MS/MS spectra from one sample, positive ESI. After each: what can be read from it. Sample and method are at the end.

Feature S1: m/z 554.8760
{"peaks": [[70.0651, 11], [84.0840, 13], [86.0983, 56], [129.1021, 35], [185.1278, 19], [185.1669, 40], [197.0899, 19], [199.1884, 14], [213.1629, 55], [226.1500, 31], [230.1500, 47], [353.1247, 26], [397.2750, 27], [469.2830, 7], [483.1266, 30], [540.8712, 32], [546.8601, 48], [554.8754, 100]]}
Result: Low-mass fragments fit 70.0651 C4H8N+. No confident formula. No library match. RT = 5.0 min

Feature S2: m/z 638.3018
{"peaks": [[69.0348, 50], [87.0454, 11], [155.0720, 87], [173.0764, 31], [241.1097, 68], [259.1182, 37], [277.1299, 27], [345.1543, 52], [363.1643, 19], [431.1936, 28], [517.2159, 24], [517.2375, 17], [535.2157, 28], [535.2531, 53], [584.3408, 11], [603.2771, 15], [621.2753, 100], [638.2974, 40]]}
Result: Losses from the precursor: NH3 to 621.2753. The ion is C28H48NO15+. Likely class: Carboxylic acids and derivatives. This scan alone may not settle the call. Confidence 0.96. RT = 4.9 min

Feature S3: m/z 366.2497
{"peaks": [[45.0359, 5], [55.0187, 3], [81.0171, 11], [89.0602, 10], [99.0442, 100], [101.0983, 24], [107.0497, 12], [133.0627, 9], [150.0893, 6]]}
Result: [M+NH4]+ of C17H32O7; best candidate, uncertain: C=CC(=O)OCCOCCOCCOCCOCCOCCCC. Likely class: Carboxylic acids and derivatives. Confidence 0.59. RT = 4.9 min.
Structure candidates for C17H32O7 [M+NH4]+, most likely first: C=CC(=O)OCCOCCOCCOCCOCCOCCCC, p=59%; not listed, p=41%

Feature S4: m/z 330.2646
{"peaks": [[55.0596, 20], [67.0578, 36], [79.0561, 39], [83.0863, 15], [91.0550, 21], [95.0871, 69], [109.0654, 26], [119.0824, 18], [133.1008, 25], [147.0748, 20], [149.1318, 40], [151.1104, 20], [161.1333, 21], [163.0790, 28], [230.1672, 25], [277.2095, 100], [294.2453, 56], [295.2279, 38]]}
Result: Losses from the precursor: H2O + NH3 to 295.2279, 2 H2O to 294.2453. The ion is C18H36NO4+. Confidence 0.98. RT = 5.1 min

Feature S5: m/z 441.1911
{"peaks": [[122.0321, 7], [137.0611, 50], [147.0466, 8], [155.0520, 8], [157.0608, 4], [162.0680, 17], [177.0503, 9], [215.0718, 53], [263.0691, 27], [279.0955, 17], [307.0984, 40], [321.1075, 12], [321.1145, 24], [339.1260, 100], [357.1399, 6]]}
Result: C25H29O7+; most likely C25H28O7 as [M+H]+. No structure assigned. Confidence 0.80. RT = 5.0 min.
Structure candidates for C25H28O7 [M+H]+, most likely first: COc1cc(C2Oc3c(OC)cc(C=CC=O)cc3C2COC(=O)CC(C)C)ccc1O, p=44%; CCCCOC(=O)COc1c(-c2ccc(OC)c(OC)c2)oc2cc(C)cc(C)c2c1=O, p=3%; not listed, p=53%

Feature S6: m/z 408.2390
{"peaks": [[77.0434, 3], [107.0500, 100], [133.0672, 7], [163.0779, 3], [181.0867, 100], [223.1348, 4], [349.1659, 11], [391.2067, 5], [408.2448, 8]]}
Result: Losses from the precursor: C3H9N to 349.1659. Best ion formula, uncertain: C22H34NO6+. Confidence 0.85. RT = 5.0 min

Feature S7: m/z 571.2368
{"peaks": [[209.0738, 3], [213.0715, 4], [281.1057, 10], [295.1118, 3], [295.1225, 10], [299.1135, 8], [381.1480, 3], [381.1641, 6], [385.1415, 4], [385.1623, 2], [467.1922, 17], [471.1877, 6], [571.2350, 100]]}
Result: C25H40NaO13+; most likely C25H40O13 as [M+Na]+. No structure assigned. Likely class: Carboxylic acids and derivatives. This scan alone may not settle the call. Confidence 0.92. RT = 5.1 min.
Structure candidates for C25H40O13 [M+Na]+, most likely first: COC(=O)CC(C)OC(=O)CC(C)OC(=O)CC(C)OC(=O)CC(C)OC(=O)CC(C)OC(=O)CC(C)O (in silico), p=16%; CCC(O)C(=O)OC(CC)C(=O)OC(CC)C(=O)OC(CC)C(=O)OC(CC)C(=O)OC(CC)C(=O)OC, p=3%; not listed, p=81%

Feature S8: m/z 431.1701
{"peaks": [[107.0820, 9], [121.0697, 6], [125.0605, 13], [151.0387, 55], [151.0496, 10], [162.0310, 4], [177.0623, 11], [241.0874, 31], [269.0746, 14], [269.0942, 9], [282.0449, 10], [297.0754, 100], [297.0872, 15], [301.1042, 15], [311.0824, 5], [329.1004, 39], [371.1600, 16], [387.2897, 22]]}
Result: C23H27O8+; most likely C23H26O8 as [M+H]+. No structure assigned. This scan alone may not settle the call. Confidence 0.86. RT = 5.1 min.
Structure candidates for C23H26O8 [M+H]+, most likely first: COc1cc(C(=O)C(COC(=O)CC(C)C)c2cc(C=O)cc(OC)c2O)ccc1O, p=6%; Tenellic acid C, COc1c(C(CC(C)C)OC(C)=O)ccc(Oc2c(O)cc(C)cc2C=O)c1C(=O)O, p=5%; not listed, p=89%

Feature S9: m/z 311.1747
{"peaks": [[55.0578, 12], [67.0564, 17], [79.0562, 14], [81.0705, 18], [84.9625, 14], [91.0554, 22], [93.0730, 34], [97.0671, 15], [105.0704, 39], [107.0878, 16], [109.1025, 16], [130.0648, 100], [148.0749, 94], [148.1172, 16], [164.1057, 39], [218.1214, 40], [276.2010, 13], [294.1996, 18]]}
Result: C19H23N2O2+; most likely C19H22N2O2 as [M+H]+. No structure assigned. Confidence 0.83. RT = 5.1 min

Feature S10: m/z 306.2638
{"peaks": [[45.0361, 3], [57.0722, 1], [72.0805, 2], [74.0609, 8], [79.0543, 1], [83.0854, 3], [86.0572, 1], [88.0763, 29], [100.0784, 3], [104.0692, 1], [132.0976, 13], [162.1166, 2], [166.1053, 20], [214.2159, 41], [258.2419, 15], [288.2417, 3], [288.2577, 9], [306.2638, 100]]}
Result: Best ion formula, uncertain: C16H36NO4+. Confidence 0.89. RT = 5.0 min.
Structure candidates for C16H35NO4 [M+H]+, most likely first: 3-[decyl(2,3-dihydroxypropyl)amino]propane-1,2-diol, CCCCCCCCCCN(CC(O)CO)CC(O)CO, p=9%; CCCCCCCCCC[N+]([O-])(CCO)CCOCCO (in silico), p=6%; not listed, p=85%

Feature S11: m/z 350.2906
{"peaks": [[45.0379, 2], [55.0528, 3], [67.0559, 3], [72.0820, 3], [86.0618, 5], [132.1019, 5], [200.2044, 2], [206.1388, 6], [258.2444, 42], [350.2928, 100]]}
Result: Best ion formula, uncertain: C18H40NO5+. Confidence 0.58. RT = 5.0 min.
Structure candidates for C18H40NO5 [M]+, most likely first: CCCCCCCCCC[N+](CCO)(CC(O)CO)CC(O)CO (in silico), p=15%; not listed, p=85%

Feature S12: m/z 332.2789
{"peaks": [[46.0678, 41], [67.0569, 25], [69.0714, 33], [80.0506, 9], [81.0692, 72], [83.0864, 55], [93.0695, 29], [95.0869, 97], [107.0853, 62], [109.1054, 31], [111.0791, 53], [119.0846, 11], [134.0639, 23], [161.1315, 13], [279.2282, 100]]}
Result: The ion is C18H38NO4+. This scan alone may not settle the call. Confidence 0.93. RT = 4.9 min

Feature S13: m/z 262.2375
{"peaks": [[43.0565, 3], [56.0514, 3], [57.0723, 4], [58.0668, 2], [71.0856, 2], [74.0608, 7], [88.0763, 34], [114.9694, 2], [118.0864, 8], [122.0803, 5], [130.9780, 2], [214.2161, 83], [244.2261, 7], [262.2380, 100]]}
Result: [M+H]+ of C14H31NO3; a weak lead is N,N-bis(2-hydroxyethyl)decan-1-amine oxide, CCCCCCCCCC[N+]([O-])(CCO)CCO or something close to it. Confidence 0.63. RT = 5.0 min.
Structure candidates for C14H31NO3 [M+H]+, most likely first: N,N-bis(2-hydroxyethyl)decan-1-amine oxide, CCCCCCCCCC[N+]([O-])(CCO)CCO, p=63%; not listed, p=37%

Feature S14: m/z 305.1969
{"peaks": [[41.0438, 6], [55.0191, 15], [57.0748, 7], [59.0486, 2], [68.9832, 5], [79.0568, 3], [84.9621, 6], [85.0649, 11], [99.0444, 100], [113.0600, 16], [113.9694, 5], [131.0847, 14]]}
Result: Best ion formula, uncertain: C15H29O6+. Confidence 0.82. RT = 4.9 min

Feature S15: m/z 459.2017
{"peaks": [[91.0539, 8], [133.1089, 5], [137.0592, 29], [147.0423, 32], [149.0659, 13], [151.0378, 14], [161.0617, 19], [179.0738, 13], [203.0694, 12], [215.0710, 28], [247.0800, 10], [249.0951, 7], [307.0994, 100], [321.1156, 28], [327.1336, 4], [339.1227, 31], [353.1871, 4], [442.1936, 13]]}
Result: Best ion formula, uncertain: C25H31O8+. Another ion of the same compound would help confirm this. Much of the strong signal is not assigned to this ion. RT = 4.9 min

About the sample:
Source given for the study: unidentified soil organisms
Instrument: TripleTOF 5600
Study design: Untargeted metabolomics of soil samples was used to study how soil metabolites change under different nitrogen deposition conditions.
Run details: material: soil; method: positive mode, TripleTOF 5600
Project: Nitrogen deposition soil samples
MassIVE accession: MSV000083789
